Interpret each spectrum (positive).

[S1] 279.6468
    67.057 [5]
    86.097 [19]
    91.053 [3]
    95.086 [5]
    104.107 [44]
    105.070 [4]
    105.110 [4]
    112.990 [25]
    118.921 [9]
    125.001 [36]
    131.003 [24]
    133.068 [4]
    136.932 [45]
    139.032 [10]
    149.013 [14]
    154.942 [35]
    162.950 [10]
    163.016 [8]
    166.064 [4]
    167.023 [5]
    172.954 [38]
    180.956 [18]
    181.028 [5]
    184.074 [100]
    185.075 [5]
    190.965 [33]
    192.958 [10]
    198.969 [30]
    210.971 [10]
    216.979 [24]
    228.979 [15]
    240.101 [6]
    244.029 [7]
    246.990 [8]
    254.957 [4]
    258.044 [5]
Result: Unknown. Observed at 376 s.

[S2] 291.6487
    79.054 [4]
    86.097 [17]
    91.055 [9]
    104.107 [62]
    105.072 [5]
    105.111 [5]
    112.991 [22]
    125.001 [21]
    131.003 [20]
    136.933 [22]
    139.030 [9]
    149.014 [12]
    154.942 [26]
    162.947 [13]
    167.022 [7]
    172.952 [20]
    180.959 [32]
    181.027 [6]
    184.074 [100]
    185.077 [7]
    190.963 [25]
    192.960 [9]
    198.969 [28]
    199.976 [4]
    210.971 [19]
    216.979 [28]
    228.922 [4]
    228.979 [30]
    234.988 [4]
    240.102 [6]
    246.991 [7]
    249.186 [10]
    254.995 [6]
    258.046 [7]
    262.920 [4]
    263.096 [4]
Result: Unknown. Observed at 377 s.

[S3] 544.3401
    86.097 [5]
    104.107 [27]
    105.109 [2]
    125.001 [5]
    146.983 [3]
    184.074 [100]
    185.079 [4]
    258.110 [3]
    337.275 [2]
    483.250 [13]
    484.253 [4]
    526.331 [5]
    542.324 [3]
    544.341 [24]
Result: Likely the lipid LPC 20:4 (C28H50NO7P, [M+H]+). Confidence 0.73. Observed at 378 s.
Peak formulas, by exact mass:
86.097 = C5H12N+
104.107 = C5H14NO+
125.001 = C2H6O4P+
184.074 = C5H15NO4P+
526.331 = C28H49NO6P+
544.341 = precursor

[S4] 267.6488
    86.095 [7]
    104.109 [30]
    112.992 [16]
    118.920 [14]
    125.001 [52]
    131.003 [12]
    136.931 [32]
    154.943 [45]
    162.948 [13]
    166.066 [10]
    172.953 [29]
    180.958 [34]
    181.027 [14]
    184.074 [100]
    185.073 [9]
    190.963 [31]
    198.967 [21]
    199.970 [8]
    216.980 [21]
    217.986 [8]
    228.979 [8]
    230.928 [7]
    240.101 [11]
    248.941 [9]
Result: Reads as inorganic or metal-containing ion. This scan alone may not settle the call. Confidence 0.65. Observed at 382 s.

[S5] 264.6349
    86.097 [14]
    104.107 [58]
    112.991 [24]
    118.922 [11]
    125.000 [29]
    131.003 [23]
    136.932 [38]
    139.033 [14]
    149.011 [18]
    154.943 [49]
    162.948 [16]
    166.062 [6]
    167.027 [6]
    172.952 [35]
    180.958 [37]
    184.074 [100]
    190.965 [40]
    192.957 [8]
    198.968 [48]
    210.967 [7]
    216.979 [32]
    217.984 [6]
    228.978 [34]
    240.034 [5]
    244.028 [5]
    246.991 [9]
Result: Reads as inorganic or metal-containing ion. This scan alone may not settle the call. Confidence 0.78. Observed at 386 s.

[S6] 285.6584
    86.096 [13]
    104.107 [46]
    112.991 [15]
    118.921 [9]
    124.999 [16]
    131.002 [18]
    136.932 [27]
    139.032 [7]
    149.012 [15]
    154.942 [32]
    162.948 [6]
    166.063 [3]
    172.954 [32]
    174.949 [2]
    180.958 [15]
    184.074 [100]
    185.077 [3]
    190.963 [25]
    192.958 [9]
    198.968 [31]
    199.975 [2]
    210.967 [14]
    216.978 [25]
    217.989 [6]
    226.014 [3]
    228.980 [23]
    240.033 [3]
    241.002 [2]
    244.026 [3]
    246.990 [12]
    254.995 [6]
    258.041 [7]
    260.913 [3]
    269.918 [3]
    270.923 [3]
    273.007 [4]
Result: Reads as inorganic or metal-containing ion. This scan alone may not settle the call. Confidence 0.78. Observed at 387 s.

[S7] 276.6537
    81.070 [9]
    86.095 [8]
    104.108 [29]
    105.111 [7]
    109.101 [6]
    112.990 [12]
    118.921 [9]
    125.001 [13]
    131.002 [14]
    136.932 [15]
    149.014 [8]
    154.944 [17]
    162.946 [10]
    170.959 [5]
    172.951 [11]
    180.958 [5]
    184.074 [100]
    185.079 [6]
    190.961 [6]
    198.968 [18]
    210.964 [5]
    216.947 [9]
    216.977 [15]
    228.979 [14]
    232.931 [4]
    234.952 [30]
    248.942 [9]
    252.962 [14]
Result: No annotation. Observed at 388 s.

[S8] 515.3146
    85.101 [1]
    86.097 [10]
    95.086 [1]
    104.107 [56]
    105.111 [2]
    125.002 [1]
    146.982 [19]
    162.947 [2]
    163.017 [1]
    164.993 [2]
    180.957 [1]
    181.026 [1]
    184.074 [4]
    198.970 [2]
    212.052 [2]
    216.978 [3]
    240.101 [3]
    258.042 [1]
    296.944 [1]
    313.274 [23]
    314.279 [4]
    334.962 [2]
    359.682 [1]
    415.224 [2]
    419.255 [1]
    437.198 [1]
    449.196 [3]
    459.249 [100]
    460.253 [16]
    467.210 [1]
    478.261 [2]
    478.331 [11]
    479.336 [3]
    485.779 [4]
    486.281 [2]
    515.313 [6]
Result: Unassigned. Observed at 389 s.

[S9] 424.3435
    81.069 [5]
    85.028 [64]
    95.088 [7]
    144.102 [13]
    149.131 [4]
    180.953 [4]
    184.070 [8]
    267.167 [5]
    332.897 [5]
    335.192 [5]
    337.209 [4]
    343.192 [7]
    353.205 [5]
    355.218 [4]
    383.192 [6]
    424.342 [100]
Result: The ion is C25H46NO4+. This scan alone may not settle the call. Confidence 0.96. Observed at 399 s.
Peak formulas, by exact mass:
81.069 = C6H9+
85.028 = C4H5O2+
144.102 = C7H14NO2+
424.342 = precursor

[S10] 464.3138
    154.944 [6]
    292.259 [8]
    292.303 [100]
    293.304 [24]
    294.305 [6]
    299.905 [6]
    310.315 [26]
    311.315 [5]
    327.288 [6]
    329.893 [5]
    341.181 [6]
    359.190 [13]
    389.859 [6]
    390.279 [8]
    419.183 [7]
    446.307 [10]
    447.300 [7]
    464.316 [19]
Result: The ion is C23H47NO6P+. This scan alone may not settle the call. Observed at 404 s.

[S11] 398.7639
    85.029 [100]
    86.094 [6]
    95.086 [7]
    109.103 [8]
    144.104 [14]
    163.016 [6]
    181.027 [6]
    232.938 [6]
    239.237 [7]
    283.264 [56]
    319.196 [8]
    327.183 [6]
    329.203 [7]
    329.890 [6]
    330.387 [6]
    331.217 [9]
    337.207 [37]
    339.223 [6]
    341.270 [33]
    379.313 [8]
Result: Not annotated. Observed at 410 s.

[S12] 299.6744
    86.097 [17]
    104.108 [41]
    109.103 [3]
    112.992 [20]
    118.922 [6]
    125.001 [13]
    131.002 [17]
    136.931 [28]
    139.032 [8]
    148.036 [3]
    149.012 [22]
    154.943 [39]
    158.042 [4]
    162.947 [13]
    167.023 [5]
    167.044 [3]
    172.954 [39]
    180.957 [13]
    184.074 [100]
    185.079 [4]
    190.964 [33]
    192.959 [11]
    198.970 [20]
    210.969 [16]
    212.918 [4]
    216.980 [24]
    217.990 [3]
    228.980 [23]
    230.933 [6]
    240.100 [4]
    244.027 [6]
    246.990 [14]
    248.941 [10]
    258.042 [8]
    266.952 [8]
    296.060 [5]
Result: Unassigned. Observed at 424 s.

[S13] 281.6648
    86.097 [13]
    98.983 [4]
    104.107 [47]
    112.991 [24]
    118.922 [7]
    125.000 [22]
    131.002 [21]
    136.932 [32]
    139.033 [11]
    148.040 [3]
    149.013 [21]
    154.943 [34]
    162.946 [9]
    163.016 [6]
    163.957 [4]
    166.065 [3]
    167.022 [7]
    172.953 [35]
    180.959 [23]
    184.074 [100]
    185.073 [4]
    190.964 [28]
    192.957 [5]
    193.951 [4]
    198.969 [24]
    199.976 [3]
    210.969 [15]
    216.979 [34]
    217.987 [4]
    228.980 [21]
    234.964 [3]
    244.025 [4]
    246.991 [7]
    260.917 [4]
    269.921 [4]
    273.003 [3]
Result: Reads as inorganic or metal-containing ion. This scan alone may not settle the call. Confidence 0.57. Observed at 425 s.

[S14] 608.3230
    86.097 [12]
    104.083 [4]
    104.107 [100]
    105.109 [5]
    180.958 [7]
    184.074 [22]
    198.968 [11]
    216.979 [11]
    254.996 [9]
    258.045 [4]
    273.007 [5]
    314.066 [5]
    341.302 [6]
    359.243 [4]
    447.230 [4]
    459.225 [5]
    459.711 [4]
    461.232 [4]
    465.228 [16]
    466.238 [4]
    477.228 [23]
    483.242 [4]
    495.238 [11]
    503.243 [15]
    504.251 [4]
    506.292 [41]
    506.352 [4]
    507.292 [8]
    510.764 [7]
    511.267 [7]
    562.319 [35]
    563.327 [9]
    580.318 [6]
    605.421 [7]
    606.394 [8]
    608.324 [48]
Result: Mass differences fit CH2O2 to 562.319. Observed at 427 s.

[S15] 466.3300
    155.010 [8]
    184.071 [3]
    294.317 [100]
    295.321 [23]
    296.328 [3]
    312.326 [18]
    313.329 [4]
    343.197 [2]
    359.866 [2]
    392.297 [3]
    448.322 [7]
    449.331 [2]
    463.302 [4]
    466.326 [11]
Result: Likely the lipid LPE O-18:1 (C23H48NO6P, [M+H]+). This scan alone may not settle the call. Confidence 0.84. Observed at 432 s.
Peak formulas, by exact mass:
155.010 = C3H8O5P+
294.317 = C20H40N+
448.322 = C23H47NO5P+
466.326 = precursor

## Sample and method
Sample origin: Mus musculus
Mass spectrometer: impact
Study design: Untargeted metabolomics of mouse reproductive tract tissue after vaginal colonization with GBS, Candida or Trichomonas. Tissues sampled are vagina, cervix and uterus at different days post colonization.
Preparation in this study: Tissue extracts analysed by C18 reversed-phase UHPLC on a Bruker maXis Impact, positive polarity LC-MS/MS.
Method: C18 RP-UHPLC positive maXis Impact
Treatment: GBS colonization
Material: uterus
Accession: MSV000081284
